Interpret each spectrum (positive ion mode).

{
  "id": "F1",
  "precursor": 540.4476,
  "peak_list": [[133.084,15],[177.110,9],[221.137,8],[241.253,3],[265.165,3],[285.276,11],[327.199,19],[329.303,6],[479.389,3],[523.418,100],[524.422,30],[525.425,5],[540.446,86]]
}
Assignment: [M+NH4]+ of C28H58O8; a weak lead is CCCCCCCCCCCCCCOCCOCCOCCOCCOCCOCCOCCO or something close to it. Confidence 0.65. Elutes at 7.3 min.
Assigned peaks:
  m/z 540.446 C28H62NO8+ (precursor)
  m/z 523.418 C28H59O8+ (NH3 lost)
  m/z 327.199 C14H31O8+
  m/z 285.276 C18H37O2+
Structure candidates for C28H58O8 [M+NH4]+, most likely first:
  CCCCCCCCCCCCCCOCCOCCOCCOCCOCCOCCOCCO 0.65
  not listed 0.35

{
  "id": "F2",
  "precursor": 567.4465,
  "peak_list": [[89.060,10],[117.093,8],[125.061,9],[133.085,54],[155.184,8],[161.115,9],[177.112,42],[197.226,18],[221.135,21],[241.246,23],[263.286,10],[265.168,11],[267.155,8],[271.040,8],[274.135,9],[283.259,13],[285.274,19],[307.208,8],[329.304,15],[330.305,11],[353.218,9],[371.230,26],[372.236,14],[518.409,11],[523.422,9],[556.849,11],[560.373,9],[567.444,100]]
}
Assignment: Likely formula C30H62O9 ([M+H]+, ion C30H63O9+). Confidence 0.75. Elutes at 7.3 min.
Assigned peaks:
  m/z 567.444 C30H63O9+ (precursor)
  m/z 523.422 C28H59O8+ (C2H4O lost)
  m/z 371.230 C16H35O9+ (C14H28 lost)
  m/z 353.218 C16H33O8+
  m/z 329.304 C20H41O3+
  m/z 307.208 C15H31O6+
  m/z 285.274 C18H37O2+
  m/z 283.259 C18H35O2+
  m/z 267.155 C15H23O4+
  m/z 221.135 C10H21O5+
  m/z 197.226 C14H29+
  m/z 177.112 C8H17O4+
  m/z 161.115 C8H17O3+
  m/z 133.085 C6H13O3+
  m/z 89.060 C4H9O2+
Structure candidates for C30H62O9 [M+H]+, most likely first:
  CCCCCCCCCCCCCCOCCOCCOCCOCCOCCOCCOCCOCCO 0.44
  CC(C)(C)OCCCCCCCCCCCCOCCOCCOCCOCCOCCOCCOCCO 0.05
  not listed 0.51

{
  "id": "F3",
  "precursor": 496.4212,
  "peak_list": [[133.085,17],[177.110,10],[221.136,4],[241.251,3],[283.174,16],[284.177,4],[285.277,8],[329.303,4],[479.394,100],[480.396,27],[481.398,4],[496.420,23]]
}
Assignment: [M+NH4]+ of C26H54O7; a weak lead is 3,6,9,12,15,18-Hexaoxadotriacontan-1-ol, CCCCCCCCCCCCCCOCCOCCOCCOCCOCCOCCO or something close to it. Class: Organooxygen compounds. Confidence 0.66. Elutes at 7.4 min.
Assigned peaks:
  m/z 496.420 C26H58NO7+ (precursor)
  m/z 479.394 C26H55O7+ (NH3 lost)
  m/z 283.174 C12H27O7+
Structure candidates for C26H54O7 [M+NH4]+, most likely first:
  3,6,9,12,15,18-Hexaoxadotriacontan-1-ol, CCCCCCCCCCCCCCOCCOCCOCCOCCOCCOCCO 0.66
  not listed 0.34

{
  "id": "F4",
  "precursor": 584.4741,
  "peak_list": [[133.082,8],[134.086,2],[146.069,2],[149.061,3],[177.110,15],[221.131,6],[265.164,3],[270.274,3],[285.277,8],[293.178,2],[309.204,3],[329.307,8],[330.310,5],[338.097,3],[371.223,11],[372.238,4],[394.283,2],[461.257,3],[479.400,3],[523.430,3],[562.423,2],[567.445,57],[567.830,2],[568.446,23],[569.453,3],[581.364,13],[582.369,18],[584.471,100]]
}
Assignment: [M+NH4]+ of C30H62O9; a weak lead is CCCCCCCCCCCCCCOCCOCCOCCOCCOCCOCCOCCOCCO or something close to it. A better scan would help confirm this. Confidence 0.63. Elutes at 7.3 min.
Assigned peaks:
  m/z 584.471 C30H66NO9+ (precursor)
  m/z 567.445 C30H63O9+ (NH3 lost)
  m/z 371.223 C16H35O9+
  m/z 309.204 C18H29O4+
  m/z 285.277 C18H37O2+
  m/z 270.274 C17H36NO+
  m/z 265.164 C12H25O6+
  m/z 221.131 C17H17+
  m/z 177.110 C8H17O4+
Structure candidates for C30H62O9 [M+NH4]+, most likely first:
  CCCCCCCCCCCCCCOCCOCCOCCOCCOCCOCCOCCOCCO 0.63
  not listed 0.37

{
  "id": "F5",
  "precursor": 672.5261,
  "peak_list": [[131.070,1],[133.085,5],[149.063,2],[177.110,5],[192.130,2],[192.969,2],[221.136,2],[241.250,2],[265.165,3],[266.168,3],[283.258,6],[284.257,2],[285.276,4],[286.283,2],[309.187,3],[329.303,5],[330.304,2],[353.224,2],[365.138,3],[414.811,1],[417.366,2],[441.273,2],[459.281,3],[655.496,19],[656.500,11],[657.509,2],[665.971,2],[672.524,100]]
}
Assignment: Likely formula C34H70O11 ([M+NH4]+, ion C34H74NO11+). Class: Organooxygen compounds. A better scan would help confirm this. Confidence 0.91. Elutes at 7.3 min.
Assigned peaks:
  m/z 672.524 C34H74NO11+ (precursor)
  m/z 655.496 C34H71O11+ (NH3 lost)
  m/z 459.281 C20H43O11+
  m/z 329.303 C20H41O3+
  m/z 285.276 C18H37O2+
  m/z 284.257 C17H34NO2+
  m/z 265.165 C12H25O6+
  m/z 241.250 C16H33O+
  m/z 221.136 C10H21O5+
  m/z 177.110 C8H17O4+
  m/z 133.085 C6H13O3+
  m/z 131.070 C6H11O3+
Structure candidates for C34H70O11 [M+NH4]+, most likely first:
  CCCCCCCCCCCCCCOCCOCCOCCOCCOCCOCCOCCOCCOCCOCCO 0.48
  not listed 0.52

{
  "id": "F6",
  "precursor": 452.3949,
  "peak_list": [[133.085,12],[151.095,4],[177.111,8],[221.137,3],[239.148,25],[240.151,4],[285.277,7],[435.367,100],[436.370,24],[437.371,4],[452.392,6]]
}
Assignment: [M+NH4]+ of C24H50O6; a weak lead is CCCCCCCCCCCCCCOCCOCCOCCOCCOCCO or something close to it. Confidence 0.65. Elutes at 7.4 min.
Assigned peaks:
  m/z 452.392 C24H54NO6+ (precursor)
  m/z 435.367 C24H51O6+ (NH3 lost)
  m/z 239.148 C10H23O6+
Structure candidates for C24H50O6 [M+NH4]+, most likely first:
  CCCCCCCCCCCCCCOCCOCCOCCOCCOCCO 0.65
  not listed 0.35

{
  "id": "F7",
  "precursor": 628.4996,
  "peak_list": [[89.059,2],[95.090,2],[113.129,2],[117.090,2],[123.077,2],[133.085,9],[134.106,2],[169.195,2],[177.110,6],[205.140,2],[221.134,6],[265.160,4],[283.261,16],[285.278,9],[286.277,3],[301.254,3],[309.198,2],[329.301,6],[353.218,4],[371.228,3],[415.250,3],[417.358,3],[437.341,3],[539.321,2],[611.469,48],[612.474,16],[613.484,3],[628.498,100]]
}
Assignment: Tentative composition C32H70NO10+. A better scan would help confirm this. Confidence 0.79. Elutes at 7.3 min.
Assigned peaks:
  m/z 628.498 C32H70NO10+ (precursor)
  m/z 611.469 C32H67O10+ (NH3 lost)
  m/z 437.341 C23H49O7+ (C9H21NO3 lost)
  m/z 415.250 C18H39O10+
  m/z 371.228 C16H35O9+
  m/z 329.301 C20H41O3+
  m/z 301.254 C21H33O+
  m/z 285.278 C18H37O2+
  m/z 283.261 C18H35O2+
  m/z 265.160 C12H25O6+
  m/z 221.134 C17H17+
  m/z 205.140 C10H21O4+
  m/z 177.110 C8H17O4+
  m/z 169.195 C12H25+
  m/z 133.085 C6H13O3+
  m/z 117.090 C6H13O2+
  m/z 89.059 C4H9O2+
Structure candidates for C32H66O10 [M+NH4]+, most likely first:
  CCCCCCCCCCCCCCOCCOCCOCCOCCOCCOCCOCCOCCOCCO 0.38
  not listed 0.62

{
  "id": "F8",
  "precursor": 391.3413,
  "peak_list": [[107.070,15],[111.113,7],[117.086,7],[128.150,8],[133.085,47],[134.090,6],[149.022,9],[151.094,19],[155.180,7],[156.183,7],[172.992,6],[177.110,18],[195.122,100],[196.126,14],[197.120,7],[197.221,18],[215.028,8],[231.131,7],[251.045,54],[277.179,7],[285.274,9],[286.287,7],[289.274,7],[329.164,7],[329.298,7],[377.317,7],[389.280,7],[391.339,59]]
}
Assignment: Likely formula C22H46O5 ([M+H]+, ion C22H47O5+). Confidence 0.84. Elutes at 7.4 min.
Assigned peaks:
  m/z 391.339 C22H47O5+ (precursor)
  m/z 289.274 C17H37O3+ (C5H10O2 lost)
  m/z 285.274 C18H37O2+ (C4H10O3 lost)
  m/z 195.122 C8H19O5+ (C14H28 lost)
  m/z 155.180 C11H23+
  m/z 107.070 C4H11O3+
Structure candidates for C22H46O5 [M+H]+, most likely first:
  2-[2-[2-(2-tetradecoxyethoxy)ethoxy]ethoxy]ethanol, CCCCCCCCCCCCCCOCCOCCOCCOCCO 0.38
  2-[2-[2-(2-tetradecan-6-yloxyethoxy)ethoxy]ethoxy]ethanol, CCCCCCCCC(CCCCC)OCCOCCOCCOCCO 0.09
  2-[2-[2-(2-tetradecan-7-yloxyethoxy)ethoxy]ethoxy]ethanol, CCCCCCCC(CCCCCC)OCCOCCOCCOCCO 0.06
  not listed 0.47

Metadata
Species: Homo sapiens
Mass spectrometer: maXis
Run details: material: skin swab
Dataset: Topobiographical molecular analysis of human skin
